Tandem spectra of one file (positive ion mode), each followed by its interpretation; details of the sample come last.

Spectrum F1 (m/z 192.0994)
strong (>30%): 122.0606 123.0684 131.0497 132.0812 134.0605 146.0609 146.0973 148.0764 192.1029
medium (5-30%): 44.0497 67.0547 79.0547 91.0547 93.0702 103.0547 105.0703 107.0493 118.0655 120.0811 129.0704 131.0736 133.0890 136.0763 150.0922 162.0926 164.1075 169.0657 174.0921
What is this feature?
By mass alone: 136.0763 C8H10NO+, 134.0605 C8H8NO+, 122.0606 C7H8NO+, 118.0655 C8H8N+, 93.0702 C7H9+, 79.0547 C6H7+, 67.0547 C5H7+, 44.0497 C2H6N+. Commonly read as 136.0763 (tyrosine immonium), though other structures fit. No confident formula. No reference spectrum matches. CE 60.

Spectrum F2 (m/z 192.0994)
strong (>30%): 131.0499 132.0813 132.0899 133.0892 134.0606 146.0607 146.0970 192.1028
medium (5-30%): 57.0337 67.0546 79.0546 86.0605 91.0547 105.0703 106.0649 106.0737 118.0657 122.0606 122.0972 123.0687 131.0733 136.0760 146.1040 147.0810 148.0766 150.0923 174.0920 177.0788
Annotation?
By mass alone: 122.0972 C8H12N+, 122.0606 C7H8NO+, 118.0657 C8H8N+, 86.0605 C4H8NO+, 79.0546 C6H7+, 67.0546 C5H7+, 57.0337 C3H5O+. No confident formula. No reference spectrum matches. CE 60.

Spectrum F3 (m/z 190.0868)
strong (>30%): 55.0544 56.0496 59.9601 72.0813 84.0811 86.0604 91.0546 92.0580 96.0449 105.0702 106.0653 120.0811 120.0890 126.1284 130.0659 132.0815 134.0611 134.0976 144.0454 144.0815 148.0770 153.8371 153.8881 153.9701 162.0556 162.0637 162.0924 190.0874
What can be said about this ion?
Precursor loses CO to 162.0924, C2H4 to 162.0556, CH2O2 to 144.0815, C2H4O2 to 130.0659. Likely formula C11H11NO2 ([M+H]+, ion C11H12NO2+). CE 60.

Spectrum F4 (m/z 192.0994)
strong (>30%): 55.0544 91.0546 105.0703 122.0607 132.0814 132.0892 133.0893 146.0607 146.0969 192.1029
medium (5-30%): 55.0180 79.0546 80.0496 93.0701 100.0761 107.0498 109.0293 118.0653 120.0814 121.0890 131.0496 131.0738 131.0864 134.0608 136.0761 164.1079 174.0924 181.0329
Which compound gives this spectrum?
By mass alone: 136.0761 C8H10NO+, 122.0607 C7H8NO+, 120.0814 C8H10N+, 100.0761 C5H10NO+, 93.0701 C7H9+, 80.0496 C5H6N+, 79.0546 C6H7+, 55.0544 C4H7+. Commonly read as 136.0761 (tyrosine immonium), 120.0814 (phenylalanine immonium), though other structures fit. No confident formula. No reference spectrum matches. CE 60.

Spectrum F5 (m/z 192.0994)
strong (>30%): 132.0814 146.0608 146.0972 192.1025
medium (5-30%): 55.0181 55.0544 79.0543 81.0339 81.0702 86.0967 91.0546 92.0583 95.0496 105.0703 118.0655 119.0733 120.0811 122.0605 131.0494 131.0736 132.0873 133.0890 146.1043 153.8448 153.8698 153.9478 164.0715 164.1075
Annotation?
By mass alone: 122.0605 C7H8NO+, 120.0811 C8H10N+, 118.0655 C8H8N+, 95.0496 C6H7O+, 81.0702 C6H9+, 79.0543 C6H7+, 55.0544 C4H7+, 55.0181 C3H3O+. Commonly read as 120.0811 (phenylalanine immonium), though other structures fit. No confident formula. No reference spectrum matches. CE 60.

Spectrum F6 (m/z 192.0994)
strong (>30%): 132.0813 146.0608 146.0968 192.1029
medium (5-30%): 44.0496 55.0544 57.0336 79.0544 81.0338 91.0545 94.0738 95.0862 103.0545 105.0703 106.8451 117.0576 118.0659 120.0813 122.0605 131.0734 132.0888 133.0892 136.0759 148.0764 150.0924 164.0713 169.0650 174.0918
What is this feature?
By mass alone: 122.0605 C7H8NO+, 120.0813 C8H10N+, 118.0659 C8H8N+, 81.0338 C5H5O+, 79.0544 C6H7+, 57.0336 C3H5O+, 55.0544 C4H7+, 44.0496 C2H6N+. Commonly read as 120.0813 (phenylalanine immonium), though other structures fit. No confident formula. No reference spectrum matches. CE 60.

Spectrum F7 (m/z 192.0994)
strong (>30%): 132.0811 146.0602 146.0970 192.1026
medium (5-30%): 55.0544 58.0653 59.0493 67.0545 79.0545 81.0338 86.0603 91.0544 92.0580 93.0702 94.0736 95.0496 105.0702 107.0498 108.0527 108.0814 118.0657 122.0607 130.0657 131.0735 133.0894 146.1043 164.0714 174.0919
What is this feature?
By mass alone: 122.0607 C7H8NO+, 118.0657 C8H8N+, 95.0496 C6H7O+, 93.0702 C7H9+, 79.0545 C6H7+, 67.0545 C5H7+, 58.0653 C3H8N+, 55.0544 C4H7+. No confident formula. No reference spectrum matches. CE 60.

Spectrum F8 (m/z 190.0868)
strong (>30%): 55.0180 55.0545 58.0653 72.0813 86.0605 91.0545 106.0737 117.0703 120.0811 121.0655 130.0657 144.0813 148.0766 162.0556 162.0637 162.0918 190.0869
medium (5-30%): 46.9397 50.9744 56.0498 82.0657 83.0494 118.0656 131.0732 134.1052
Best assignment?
Precursor loses CO to 162.0918, C2H4 to 162.0556, CH2O2 to 144.0813, C2H4O2 to 130.0657. Likely formula C11H11NO2 ([M+H]+, ion C11H12NO2+). CE 60.
Ranked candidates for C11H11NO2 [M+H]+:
  Indole-3-propionic acid, O=C(O)CCc1c[nH]c2ccccc12: 0.48
  none of these: 0.52

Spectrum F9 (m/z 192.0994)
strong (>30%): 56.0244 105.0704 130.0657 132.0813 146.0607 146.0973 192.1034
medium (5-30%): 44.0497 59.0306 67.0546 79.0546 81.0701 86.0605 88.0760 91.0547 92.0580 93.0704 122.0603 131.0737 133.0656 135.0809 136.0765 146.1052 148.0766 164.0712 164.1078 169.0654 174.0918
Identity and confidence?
By mass alone: 136.0765 C8H10NO+, 122.0603 C7H8NO+, 93.0704 C7H9+, 88.0760 C4H10NO+, 86.0605 C4H8NO+, 79.0546 C6H7+, 67.0546 C5H7+, 44.0497 C2H6N+. Commonly read as 136.0765 (tyrosine immonium), though other structures fit. No confident formula. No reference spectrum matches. CE 60.

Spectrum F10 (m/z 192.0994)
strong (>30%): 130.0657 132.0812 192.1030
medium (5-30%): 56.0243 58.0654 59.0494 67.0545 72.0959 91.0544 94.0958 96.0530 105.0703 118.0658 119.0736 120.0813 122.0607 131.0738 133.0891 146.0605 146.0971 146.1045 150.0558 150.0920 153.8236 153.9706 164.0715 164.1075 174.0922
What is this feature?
By mass alone: 150.0920 C9H12NO+, 146.0605 C9H8NO+, 122.0607 C7H8NO+, 120.0813 C8H10N+, 118.0658 C8H8N+, 67.0545 C5H7+, 59.0494 C3H7O+, 58.0654 C3H8N+. No confident formula. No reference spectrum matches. CE 60.

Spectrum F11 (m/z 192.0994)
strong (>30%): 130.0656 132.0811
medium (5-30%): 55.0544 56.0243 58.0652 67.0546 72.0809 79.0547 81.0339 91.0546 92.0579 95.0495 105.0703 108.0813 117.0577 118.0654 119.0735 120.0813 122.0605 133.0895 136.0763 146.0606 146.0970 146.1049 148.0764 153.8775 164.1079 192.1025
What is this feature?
By mass alone: 146.0606 C9H8NO+, 136.0763 C8H10NO+, 122.0605 C7H8NO+, 120.0813 C8H10N+, 108.0813 C7H10N+, 95.0495 C6H7O+, 67.0546 C5H7+, 58.0652 C3H8N+. No confident formula. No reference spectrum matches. CE 60.

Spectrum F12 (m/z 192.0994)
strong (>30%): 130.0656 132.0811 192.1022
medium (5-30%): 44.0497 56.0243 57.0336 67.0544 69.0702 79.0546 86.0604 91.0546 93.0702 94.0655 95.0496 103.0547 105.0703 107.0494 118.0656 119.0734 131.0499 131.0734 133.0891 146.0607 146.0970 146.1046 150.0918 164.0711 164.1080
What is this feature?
By mass alone: 150.0918 C9H12NO+, 118.0656 C8H8N+, 94.0655 C6H8N+, 93.0702 C7H9+, 86.0604 C4H8NO+, 79.0546 C6H7+, 67.0544 C5H7+, 44.0497 C2H6N+. No confident formula. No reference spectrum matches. CE 60.

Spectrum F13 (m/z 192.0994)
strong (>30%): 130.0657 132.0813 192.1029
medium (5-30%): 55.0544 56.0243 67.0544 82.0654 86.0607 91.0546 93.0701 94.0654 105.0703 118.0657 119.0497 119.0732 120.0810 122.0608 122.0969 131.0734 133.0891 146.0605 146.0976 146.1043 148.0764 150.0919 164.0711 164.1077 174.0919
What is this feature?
By mass alone: 150.0919 C9H12NO+, 146.0605 C9H8NO+, 122.0969 C8H12N+, 122.0608 C7H8NO+, 120.0810 C8H10N+, 118.0657 C8H8N+, 67.0544 C5H7+, 55.0544 C4H7+. No confident formula. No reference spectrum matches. CE 60.

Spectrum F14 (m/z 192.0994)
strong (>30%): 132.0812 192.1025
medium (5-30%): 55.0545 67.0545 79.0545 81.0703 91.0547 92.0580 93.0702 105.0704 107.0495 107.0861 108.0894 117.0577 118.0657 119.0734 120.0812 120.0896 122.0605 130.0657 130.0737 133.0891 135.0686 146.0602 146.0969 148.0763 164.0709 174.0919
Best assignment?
By mass alone: 148.0763 C9H10NO+, 120.0812 C8H10N+, 118.0657 C8H8N+, 107.0861 C8H11+, 93.0702 C7H9+, 81.0703 C6H9+, 79.0545 C6H7+, 55.0545 C4H7+. No confident formula. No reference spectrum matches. CE 60.

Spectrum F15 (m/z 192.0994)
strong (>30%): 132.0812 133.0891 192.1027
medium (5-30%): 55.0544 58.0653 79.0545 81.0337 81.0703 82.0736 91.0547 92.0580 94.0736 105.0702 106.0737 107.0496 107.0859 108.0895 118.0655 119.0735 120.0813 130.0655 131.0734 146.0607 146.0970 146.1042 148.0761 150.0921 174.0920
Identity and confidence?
By mass alone: 150.0921 C9H12NO+, 120.0813 C8H10N+, 118.0655 C8H8N+, 107.0859 C8H11+, 81.0703 C6H9+, 81.0337 C5H5O+, 79.0545 C6H7+, 58.0653 C3H8N+. No confident formula. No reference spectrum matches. CE 60.

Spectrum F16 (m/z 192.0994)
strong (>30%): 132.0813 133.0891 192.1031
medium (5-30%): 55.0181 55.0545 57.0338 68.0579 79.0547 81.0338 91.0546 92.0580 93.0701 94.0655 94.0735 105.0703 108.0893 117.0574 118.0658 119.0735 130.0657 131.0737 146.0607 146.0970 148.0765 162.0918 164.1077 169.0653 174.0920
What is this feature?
By mass alone: 118.0658 C8H8N+, 94.0655 C6H8N+, 93.0701 C7H9+, 81.0338 C5H5O+, 79.0547 C6H7+, 57.0338 C3H5O+, 55.0545 C4H7+, 55.0181 C3H3O+. No confident formula. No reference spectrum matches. CE 60.

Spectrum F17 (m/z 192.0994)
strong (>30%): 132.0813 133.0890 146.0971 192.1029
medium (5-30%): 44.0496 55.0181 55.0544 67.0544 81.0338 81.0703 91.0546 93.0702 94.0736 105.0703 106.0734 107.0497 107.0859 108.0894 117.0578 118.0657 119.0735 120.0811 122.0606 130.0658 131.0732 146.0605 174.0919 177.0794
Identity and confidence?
By mass alone: 146.0605 C9H8NO+, 122.0606 C7H8NO+, 118.0657 C8H8N+, 93.0702 C7H9+, 81.0338 C5H5O+, 55.0544 C4H7+, 55.0181 C3H3O+, 44.0496 C2H6N+. No confident formula. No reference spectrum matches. CE 60.

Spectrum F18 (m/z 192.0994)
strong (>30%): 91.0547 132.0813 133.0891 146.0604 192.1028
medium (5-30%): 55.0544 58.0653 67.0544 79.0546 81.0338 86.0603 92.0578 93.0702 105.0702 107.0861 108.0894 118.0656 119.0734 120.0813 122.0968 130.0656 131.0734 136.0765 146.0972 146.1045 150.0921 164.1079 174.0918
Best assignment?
By mass alone: 146.0604 C9H8NO+, 118.0656 C8H8N+, 86.0603 C4H8NO+, 81.0338 C5H5O+, 79.0546 C6H7+, 67.0544 C5H7+, 58.0653 C3H8N+, 55.0544 C4H7+. No confident formula. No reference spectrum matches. CE 60.

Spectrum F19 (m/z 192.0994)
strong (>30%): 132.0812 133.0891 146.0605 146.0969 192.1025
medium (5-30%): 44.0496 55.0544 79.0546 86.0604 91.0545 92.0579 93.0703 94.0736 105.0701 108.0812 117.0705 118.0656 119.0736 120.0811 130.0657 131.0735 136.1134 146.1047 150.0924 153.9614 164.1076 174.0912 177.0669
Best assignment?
By mass alone: 146.0605 C9H8NO+, 120.0811 C8H10N+, 118.0656 C8H8N+, 108.0812 C7H10N+, 93.0703 C7H9+, 79.0546 C6H7+, 55.0544 C4H7+, 44.0496 C2H6N+. No confident formula. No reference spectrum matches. CE 60.

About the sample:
Mass spectrometer: Thermo Orbitrap Exploris 480
Material: feces
Clinical group: ME/CFS patient
Extract: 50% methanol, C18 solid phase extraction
Sample: sample source: Fecal sample; chromatography: Reversed phase; CORTECS UPLC T3 (50 x 2.1mm, 1.6um); condition: MECFS
Study: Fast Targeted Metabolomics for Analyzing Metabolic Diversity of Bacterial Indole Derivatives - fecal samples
